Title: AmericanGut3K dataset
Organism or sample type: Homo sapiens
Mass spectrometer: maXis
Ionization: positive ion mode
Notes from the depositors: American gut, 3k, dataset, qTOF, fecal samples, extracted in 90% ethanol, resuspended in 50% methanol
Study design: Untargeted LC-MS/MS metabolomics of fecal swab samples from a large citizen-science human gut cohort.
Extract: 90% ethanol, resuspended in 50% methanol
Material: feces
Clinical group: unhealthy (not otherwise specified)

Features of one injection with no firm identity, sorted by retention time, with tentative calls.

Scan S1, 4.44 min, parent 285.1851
109.101:2 121.064:100[C8H9O+] 122.068:9 133.101:4[C10H13+] 135.081:8[C9H11O+] 147.081:4 147.116:25[C11H15+] 148.122:2 151.111:28[C10H15O+] 152.113:2 159.115:6[C12H15+] 161.092:3 173.096:5[C12H13O+] 177.126:2 267.175:20[C19H23O+ (loss of H2O)] 268.179:7 285.185:85[C19H25O2+ precursor]
What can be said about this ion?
[M+H]+ of C19H24O2, probably Androsta-1,4-Dien-3,17-Dione, CC12C=CC(=O)C=C1CCC1C2CCC2(C)C(=O)CCC12. Likely class: Steroids and steroid derivatives. Confidence 0.76.
Ranked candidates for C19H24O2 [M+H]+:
Androsta-1,4-Dien-3,17-Dione, CC12C=CC(=O)C=C1CCC1C2CCC2(C)C(=O)CCC12 (76%)
CC12CCC3C(CCC4=CC(=O)C=CC43C)C1CC(=O)C2 (10%)
something else (14%)

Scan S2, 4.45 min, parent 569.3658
107.065:8 121.071:10 133.085:8 180.903:8 188.099:8 199.131:8 267.170:8 285.186:100[C19H25O2+] 286.193:9 307.169:10[C21H23O2+] 314.015:9 513.273:10 515.375:9 523.232:9 553.307:8 558.200:8 559.293:8 566.336:9
What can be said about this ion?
Ion formula C38H49O4+; adduct and structure open. This scan alone may not settle the call. Confidence 0.94.

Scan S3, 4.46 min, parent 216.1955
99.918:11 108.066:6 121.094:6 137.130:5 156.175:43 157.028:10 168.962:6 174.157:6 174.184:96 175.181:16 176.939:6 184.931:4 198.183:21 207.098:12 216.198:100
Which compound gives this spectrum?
Mass differences fit C2H2O to 174.184, C2H4O2 to 156.175. Candidate ion formulas, none certain: C12H26NO2+ 0.73. Top candidate: [M+H]+ of C12H25NO2. Assuming C12H26NO2+: fragment formulas: 174.184 C10H24NO+, 156.175 C10H22N+.

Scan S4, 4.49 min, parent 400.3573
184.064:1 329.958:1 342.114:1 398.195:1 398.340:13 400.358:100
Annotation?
Best ion formula, uncertain: C27H46NO+.

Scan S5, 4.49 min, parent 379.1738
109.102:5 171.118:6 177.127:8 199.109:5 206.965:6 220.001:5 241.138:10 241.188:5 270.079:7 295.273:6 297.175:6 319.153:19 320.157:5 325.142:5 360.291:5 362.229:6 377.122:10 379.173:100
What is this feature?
Best ion formula, uncertain: C20H27O7+. This scan alone may not settle the call.

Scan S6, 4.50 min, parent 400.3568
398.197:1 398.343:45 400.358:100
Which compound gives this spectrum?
Ion formula C27H46NO+; adduct and structure open. This scan alone may not settle the call.

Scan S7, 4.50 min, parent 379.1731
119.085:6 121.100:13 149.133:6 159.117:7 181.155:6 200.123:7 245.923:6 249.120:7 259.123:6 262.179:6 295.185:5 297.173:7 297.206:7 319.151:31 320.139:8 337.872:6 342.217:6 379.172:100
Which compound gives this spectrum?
Best ion formula, uncertain: C18H28NaO7+. This scan alone may not settle the call.

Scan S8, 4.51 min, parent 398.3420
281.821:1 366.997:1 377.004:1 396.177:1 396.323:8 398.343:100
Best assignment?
Ion formula C27H44NO+; adduct and structure open.

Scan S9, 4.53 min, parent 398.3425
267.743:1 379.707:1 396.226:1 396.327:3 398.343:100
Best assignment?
Ion formula C27H44NO+; adduct and structure open.

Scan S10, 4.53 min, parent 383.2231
79.052:8 121.064:18[C8H9O+] 121.101:16[C9H13+] 123.082:10 135.079:24[C9H11O+] 145.101:17[C11H13+] 147.079:18 159.080:8[C11H11O+] 161.097:9 173.096:16[C12H13O+] 211.113:20 265.161:9 319.202:43 337.216:100[C23H29O2+ (loss of CH2O2)] 338.217:18 347.202:9 365.210:19[C24H29O3+ (loss of H2O)] 381.193:10
Annotation?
Ion formula C24H31O4+; adduct and structure open. This scan alone may not settle the call. Confidence 0.96.

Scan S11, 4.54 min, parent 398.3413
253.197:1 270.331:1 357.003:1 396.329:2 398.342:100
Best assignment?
Ion formula C27H44NO+; adduct and structure open. This scan alone may not settle the call.

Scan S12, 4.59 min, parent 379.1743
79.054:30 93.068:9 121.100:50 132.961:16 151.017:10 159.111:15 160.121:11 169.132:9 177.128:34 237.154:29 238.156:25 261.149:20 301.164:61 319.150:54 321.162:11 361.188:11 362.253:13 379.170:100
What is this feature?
Mass differences fit C2H8NO4P to 238.156. Small ions: 121.100 C9H13+, 79.054 C6H7+.

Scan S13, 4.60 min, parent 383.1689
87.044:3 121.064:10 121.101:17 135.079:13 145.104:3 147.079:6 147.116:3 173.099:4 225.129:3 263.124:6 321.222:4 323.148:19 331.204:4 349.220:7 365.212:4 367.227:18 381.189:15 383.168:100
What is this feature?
Best ion formula, uncertain: C17H28NaO8+. This scan alone may not settle the call.

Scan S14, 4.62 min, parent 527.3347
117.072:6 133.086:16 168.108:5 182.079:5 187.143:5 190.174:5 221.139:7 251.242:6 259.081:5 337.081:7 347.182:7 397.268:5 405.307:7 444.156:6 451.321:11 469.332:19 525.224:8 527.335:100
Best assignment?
Best ion formula, uncertain: C30H48NaO6+.

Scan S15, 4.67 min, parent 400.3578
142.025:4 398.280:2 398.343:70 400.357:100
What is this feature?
Ion formula C27H46NO+; adduct and structure open. This scan alone may not settle the call.

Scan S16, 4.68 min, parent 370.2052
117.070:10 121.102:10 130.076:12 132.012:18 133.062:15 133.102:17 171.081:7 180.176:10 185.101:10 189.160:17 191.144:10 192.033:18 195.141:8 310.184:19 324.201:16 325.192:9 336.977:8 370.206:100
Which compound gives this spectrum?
Best ion formula, uncertain: C19H32NO4S+. This scan alone may not settle the call.

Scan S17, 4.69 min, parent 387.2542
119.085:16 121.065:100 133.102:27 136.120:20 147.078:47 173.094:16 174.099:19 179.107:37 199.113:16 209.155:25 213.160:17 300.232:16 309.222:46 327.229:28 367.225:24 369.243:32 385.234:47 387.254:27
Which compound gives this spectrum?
Best ion formula, uncertain: C24H35O4+.

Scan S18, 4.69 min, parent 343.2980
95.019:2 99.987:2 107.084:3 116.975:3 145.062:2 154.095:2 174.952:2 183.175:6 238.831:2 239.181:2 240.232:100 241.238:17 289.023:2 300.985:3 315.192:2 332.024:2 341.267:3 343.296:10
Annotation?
Best ion formula, uncertain: C22H40NaO+. Another ion of the same compound would help confirm this. Much of the strong signal is not assigned to this ion.

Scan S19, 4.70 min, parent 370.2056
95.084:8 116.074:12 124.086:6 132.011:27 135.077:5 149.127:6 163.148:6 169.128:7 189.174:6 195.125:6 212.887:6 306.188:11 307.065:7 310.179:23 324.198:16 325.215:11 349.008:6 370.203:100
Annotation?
Best ion formula, uncertain: C19H32NO4S+. This scan alone may not settle the call.

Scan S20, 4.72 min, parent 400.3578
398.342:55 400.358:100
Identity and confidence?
Ion formula C27H46NO+; adduct and structure open. This scan alone may not settle the call.

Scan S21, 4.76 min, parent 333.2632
81.055:7 81.073:12 95.086:9 109.100:8 113.092:8 123.121:10 133.101:11[C10H13+] 137.131:8[C10H17+] 153.129:13 169.121:16[C10H17O2+] 183.133:9 187.133:15[C10H19O3+] 201.150:14 203.126:22[C10H19O4+] 261.218:9 279.232:100[C18H31O2+ (loss of 3 H2O)] 280.231:14 297.243:22[C18H33O3+ (loss of 2 H2O)]
Which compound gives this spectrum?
Likely formula C18H36O5 ([M+H]+, ion C18H37O5+). This scan alone may not settle the call. Confidence 0.76.

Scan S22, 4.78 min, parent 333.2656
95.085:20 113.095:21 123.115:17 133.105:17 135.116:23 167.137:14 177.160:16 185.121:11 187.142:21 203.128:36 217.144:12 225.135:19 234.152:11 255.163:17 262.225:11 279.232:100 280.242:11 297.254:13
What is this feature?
Best ion formula, uncertain: C18H37O5+. This scan alone may not settle the call.

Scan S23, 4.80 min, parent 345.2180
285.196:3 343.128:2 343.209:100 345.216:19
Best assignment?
Best ion formula, uncertain: C20H29N2O3+. This scan alone may not settle the call. Much of the strong signal is not assigned to this ion.

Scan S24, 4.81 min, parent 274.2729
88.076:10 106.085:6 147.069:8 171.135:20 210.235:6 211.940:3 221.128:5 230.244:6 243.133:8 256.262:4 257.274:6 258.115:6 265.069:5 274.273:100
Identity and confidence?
Ion formula C16H36NO2+; adduct and structure open. This scan alone may not settle the call.

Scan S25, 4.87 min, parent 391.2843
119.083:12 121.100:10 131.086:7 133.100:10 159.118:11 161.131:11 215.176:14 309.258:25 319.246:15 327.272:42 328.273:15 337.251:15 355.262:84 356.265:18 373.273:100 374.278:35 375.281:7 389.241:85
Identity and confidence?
Ion formula C24H39O4+; adduct and structure open. This scan alone may not settle the call.
